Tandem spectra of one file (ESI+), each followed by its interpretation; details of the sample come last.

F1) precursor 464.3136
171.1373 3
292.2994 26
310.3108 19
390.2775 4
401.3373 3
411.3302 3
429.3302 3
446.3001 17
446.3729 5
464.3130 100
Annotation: Probably LPE O-18:2, C23H46NO6P, as [M+H]+. (p = 0.84). Eluted at 2.3 min.
Annotated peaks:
  171.1373: C10H19O2+
  292.2994: C20H38N+
  310.3108: C20H40NO+
  390.2775: C20H41NO4P+ (loss of C3H6O2)
  446.3001: C23H45NO5P+ (loss of H2O)
  464.3130: C23H47NO6P+ precursor

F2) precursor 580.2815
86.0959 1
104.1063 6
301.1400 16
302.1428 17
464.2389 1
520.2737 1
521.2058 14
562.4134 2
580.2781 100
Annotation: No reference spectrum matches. Formula: undetermined. Losses from the precursor: C3H9N to 521.2058. Fragments with one fitting formula: 104.1063 C5H14NO+. Eluted at 1.1 min.

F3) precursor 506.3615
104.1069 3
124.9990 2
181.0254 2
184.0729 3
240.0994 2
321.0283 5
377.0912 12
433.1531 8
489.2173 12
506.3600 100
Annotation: Ion C26H53NO6P+, likely [M+H]+ of C26H52NO6P; structure open. Eluted at 2.1 min.

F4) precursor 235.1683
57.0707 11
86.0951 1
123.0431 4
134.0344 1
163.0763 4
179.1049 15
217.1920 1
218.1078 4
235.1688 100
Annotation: [M+H]+ of C15H22O2, probably 3,5-Ditert-butyl-4-hydroxybenzaldehyde, CC(C)(C)c1cc(C=O)cc(C(C)(C)C)c1O. Eluted at 2.2 min.

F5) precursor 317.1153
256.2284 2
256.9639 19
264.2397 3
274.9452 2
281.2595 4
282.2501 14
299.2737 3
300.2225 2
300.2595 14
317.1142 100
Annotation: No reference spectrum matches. Formula: undetermined. Eluted at 1.1 min.

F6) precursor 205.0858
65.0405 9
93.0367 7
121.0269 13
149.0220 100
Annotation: Ion formula C12H13O3+; adduct and structure open. Likely class: Benzene and substituted derivatives. This scan alone may not settle the call. (p = 0.96). Eluted at 1.1 min.
Annotated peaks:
  149.0220: C8H5O3+ (loss of C4H8)

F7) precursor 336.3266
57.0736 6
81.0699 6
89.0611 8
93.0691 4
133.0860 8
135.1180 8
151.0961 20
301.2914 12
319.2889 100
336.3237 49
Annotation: Best ion formula, uncertain: C22H42NO+. Eluted at 2.0 min.

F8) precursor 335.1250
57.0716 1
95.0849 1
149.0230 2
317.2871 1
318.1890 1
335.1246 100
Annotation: Likely Benzyl butyl phthalate, CCCCOC(=O)c1ccccc1C(=O)OCc1ccccc1 or a close isomer (C19H20O4, [M+Na]+). Likely class: Benzene and substituted derivatives. Another ion of the same compound would help confirm this. (p = 0.78). Eluted at 2.2 min.
Annotated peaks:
  95.0849: C7H11+
  149.0230: C8H5O3+
  335.1246: C19H20NaO4+ precursor

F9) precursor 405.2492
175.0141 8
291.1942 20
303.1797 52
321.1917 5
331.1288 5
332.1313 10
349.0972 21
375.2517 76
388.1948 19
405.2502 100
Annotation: Ion C21H33N4O4+, likely [M+H]+ of C21H32N4O4; structure open. Eluted at 1.3 min.

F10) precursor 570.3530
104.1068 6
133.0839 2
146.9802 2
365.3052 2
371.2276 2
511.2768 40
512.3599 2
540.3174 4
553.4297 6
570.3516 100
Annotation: Ion C28H54NNaO7P+, likely [M+Na]+ of C28H54NO7P; structure open. Likely class: Glycerophospholipids. (p = 0.96). Eluted at 2.1 min.
Annotated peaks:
  104.1068: C5H14NO+
  365.3052: C23H41O3+
  511.2768: C25H45NaO7P+ (loss of C3H9N)
  570.3516: C28H54NNaO7P+ precursor

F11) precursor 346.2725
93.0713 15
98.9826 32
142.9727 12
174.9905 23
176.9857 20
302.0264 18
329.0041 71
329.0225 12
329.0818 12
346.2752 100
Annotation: Best ion formula, uncertain: C22H36NO2+. This scan alone may not settle the call. Some main peaks are unassigned, so the spectrum may be mixed. Eluted at 1.6 min.

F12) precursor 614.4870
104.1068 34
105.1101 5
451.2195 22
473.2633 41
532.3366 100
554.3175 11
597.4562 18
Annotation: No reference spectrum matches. Formula: undetermined. Losses from the precursor: NH3 to 597.4562. Fragments with one fitting formula: 104.1068 C5H14NO+. Eluted at 2.0 min.

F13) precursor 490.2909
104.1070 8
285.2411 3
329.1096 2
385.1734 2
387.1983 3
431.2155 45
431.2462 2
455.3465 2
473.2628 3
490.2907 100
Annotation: Tentatively the lipid LPC 14:0 (C22H46NO7P, [M+Na]+). (p = 0.51). Eluted at 1.2 min.
Annotated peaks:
  104.1070: C5H14NO+
  285.2411: C17H33O3+
  431.2155: C19H37NaO7P+ (loss of C3H9N)
  473.2628: C22H43NaO7P+ (loss of NH3)
  490.2907: C22H46NNaO7P+ precursor

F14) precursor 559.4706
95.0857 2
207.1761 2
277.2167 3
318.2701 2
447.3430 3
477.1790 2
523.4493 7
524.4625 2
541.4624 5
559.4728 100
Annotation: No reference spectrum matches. Formula: undetermined. Losses from the precursor: 2 H2O to 523.4493. Fragments with one fitting formula: 95.0857 C7H11+. Eluted at 2.1 min.

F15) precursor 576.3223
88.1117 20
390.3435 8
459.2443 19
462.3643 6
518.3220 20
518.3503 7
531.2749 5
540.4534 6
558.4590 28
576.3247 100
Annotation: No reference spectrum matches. Formula: undetermined. Fragments with one fitting formula: 88.1117 C5H14N+. Eluted at 2.2 min.

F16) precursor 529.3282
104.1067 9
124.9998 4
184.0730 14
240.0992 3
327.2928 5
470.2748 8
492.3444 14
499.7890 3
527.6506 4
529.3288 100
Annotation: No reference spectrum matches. Formula: undetermined. Fragments with one fitting formula: 104.1067 C5H14NO+. Eluted at 2.0 min.

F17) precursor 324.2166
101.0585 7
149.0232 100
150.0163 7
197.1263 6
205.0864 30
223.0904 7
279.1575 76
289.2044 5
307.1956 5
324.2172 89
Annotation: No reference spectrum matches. Formula candidates: C18H30NO4+ (60% of fragment height). Under C18H30NO4+: assigned ions: 279.1575 C16H23O4+, 149.0232 C8H5O3+, 101.0585 C5H9O2+. Losses from the precursor: C2H7N to 279.1575. Eluted at 1.1 min.

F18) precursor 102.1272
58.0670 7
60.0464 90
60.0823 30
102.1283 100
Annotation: Best ion formula, uncertain: C6H16N+. Eluted at 1.2 min.

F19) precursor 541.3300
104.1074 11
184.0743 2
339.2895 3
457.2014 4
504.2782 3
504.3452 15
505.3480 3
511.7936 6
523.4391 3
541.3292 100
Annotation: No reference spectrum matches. Formula: undetermined. Fragments with one fitting formula: 104.1074 C5H14NO+. Eluted at 1.8 min.

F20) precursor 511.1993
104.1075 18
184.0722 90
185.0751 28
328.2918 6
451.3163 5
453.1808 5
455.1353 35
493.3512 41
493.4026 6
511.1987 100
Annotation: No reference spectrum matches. Formula: undetermined. Losses from the precursor: C4H8 to 455.1353. Fragments with one fitting formula: 104.1075 C5H14NO+. Eluted at 2.2 min.

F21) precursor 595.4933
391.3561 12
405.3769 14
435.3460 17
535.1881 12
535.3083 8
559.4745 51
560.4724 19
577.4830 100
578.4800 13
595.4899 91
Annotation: Best ion formula, uncertain: C36H67O6+. Another ion of the same compound would help confirm this. (p = 0.90). Eluted at 2.3 min.
Annotated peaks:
  391.3561: C26H47O2+
  435.3460: C27H47O4+
  577.4830: C36H65O5+ (loss of H2O)
  595.4899: C36H67O6+ precursor

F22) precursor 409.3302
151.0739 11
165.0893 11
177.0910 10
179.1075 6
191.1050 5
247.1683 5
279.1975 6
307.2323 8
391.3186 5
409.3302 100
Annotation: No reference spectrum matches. Formula: undetermined. Losses from the precursor: H2O to 391.3186. Eluted at 2.0 min.

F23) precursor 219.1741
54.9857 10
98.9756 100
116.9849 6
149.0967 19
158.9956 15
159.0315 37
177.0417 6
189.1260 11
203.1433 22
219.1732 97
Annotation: Best ion formula, uncertain: C15H23O+. The call may need more than this one scan. Some main peaks are unassigned, so the spectrum may be mixed. Eluted at 1.1 min.

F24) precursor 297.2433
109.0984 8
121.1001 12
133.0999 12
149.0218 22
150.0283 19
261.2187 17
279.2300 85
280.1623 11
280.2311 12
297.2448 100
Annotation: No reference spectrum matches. Formula candidates: C18H33O3+ (33% of fragment height). Under C18H33O3+: peaks explained: 279.2300 C18H31O2+, 133.0999 C10H13+, 121.1001 C9H13+. Eluted at 1.1 min.

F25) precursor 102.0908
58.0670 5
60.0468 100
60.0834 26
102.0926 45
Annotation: Best ion formula, uncertain: C5H12NO+. Some main peaks are unassigned, so the spectrum may be mixed. Eluted at 2.3 min.

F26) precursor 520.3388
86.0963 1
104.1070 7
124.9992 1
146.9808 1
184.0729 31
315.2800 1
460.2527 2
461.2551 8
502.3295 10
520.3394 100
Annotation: Tentatively the lipid LPC 18:2 (C26H50NO7P, [M+H]+). (p = 0.57). Eluted at 1.5 min.
Annotated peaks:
  86.0963: C5H12N+
  104.1070: C5H14NO+
  124.9992: C2H6O4P+
  184.0729: C5H15NO4P+
  502.3295: C26H49NO6P+ (loss of H2O)
  520.3394: C26H51NO7P+ precursor

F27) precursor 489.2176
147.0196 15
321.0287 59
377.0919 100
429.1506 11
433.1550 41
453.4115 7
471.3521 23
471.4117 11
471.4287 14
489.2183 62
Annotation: Best ion formula, uncertain: C23H39O7P2+. Another ion of the same compound would help confirm this. (p = 0.70). Eluted at 2.2 min.
Annotated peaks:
  147.0196: C5H8O3P+
  321.0287: C11H15O7P2+
  377.0919: C15H23O7P2+
  433.1550: C19H31O7P2+ (loss of C4H8)
  489.2183: C23H39O7P2+ precursor

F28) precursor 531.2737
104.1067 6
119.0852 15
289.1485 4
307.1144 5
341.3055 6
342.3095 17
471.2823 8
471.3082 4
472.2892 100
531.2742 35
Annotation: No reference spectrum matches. Formula: undetermined. Fragments with one fitting formula: 119.0852 C9H11+, 104.1067 C5H14NO+. Eluted at 2.2 min.

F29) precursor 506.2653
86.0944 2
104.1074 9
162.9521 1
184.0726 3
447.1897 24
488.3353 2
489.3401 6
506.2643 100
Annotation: Probably LPC 14:0, C22H46NO7P, as [M+K]+. (p = 0.88). Eluted at 1.1 min.
Annotated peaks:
  104.1074: C5H14NO+
  447.1897: C19H37KO7P+ (loss of C3H9N)
  506.2643: C22H46KNO7P+ precursor

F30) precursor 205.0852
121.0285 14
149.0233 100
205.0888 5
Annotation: Likely Monobutyl phthalate, CCCCOC(=O)c1ccccc1C(=O)O or a close isomer (C12H14O4, [M+H-H2O]+). Likely class: Benzene and substituted derivatives. (p = 0.86). Eluted at 2.0 min.
Candidates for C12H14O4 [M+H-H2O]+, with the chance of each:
  Monobutyl phthalate, CCCCOC(=O)c1ccccc1C(=O)O: 0.41
  other: 0.59
Annotated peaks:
  121.0285: C7H5O2+ (loss of C5H8O)
  149.0233: C8H5O3+ (loss of C4H8)

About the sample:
Run type: pooled QC
Method: QTOF positive mode
Project: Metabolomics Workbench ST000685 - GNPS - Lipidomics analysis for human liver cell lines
